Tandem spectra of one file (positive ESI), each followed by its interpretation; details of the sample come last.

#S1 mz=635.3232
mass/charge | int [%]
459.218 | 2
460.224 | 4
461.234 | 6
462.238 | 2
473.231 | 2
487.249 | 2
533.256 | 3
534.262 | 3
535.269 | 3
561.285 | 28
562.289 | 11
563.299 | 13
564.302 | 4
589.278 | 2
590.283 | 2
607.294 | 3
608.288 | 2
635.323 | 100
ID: Formula candidates: C37H47O9+ 0.18. Retention time: 10.2 min.

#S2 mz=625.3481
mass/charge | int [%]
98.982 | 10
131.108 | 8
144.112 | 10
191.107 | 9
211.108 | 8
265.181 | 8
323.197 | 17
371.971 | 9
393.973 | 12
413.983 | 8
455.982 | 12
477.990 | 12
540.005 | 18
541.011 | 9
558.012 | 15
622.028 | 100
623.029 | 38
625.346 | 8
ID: Best ion formula, uncertain: C33H54O9P+. This scan alone may not settle the call. Much of the strong signal is not assigned to this ion. Retention time: 7.0 min.

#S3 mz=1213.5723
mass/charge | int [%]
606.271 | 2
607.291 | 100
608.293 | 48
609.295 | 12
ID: Best ion formula, uncertain: C72H77N8O10+. Much of the strong signal is not assigned to this ion. Retention time: 8.9 min.

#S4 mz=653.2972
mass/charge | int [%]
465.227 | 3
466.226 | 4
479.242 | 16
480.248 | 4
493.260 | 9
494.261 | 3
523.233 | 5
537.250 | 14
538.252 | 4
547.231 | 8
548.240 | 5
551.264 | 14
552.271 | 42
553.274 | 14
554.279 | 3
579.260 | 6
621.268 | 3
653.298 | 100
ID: Ion C37H41N4O7+, likely [M+H]+ of C37H40N4O7; structure open. Likely class: Tetrapyrroles and derivatives. Retention time: 8.8 min.
Assigned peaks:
- m/z 523.233 C31H31N4O4+
- m/z 537.250 C32H33N4O4+
- m/z 551.264 C33H35N4O4+
- m/z 579.260 C34H35N4O5+ loss of C3H6O2
- m/z 621.268 C36H37N4O6+ loss of CH4O
- m/z 653.298 C37H41N4O7+ precursor

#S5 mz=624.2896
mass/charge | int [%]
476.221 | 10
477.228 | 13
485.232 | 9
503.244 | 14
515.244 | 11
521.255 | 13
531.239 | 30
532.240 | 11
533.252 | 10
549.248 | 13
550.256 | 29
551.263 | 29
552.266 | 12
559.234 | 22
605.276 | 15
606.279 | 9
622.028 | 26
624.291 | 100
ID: Mass differences fit H2O to 606.279. Retention time: 8.2 min.

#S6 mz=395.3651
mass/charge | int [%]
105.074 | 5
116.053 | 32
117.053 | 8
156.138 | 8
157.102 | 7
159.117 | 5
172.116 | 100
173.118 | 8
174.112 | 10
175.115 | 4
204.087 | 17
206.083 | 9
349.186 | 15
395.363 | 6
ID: Best ion formula, uncertain: C29H47+. This scan alone may not settle the call. Much of the strong signal is not assigned to this ion. Retention time: 9.0 min.

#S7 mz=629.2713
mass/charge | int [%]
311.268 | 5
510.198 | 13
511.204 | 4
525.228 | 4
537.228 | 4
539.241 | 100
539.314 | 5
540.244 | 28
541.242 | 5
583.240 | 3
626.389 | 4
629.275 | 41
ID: Ion C36H38N4NaO5+, likely [M+Na]+ of C36H38N4O5; structure open. Retention time: 8.8 min.
Assigned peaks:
- m/z 510.198 C28H29N3NaO5+
- m/z 629.275 C36H38N4NaO5+ precursor

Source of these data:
Organism or sample type: Cyanobacteria
Instrument: maXis
Study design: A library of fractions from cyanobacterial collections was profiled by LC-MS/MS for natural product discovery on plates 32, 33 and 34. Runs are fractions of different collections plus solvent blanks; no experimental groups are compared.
Study: Cyanobacteria Plate 32 33 34
Accession: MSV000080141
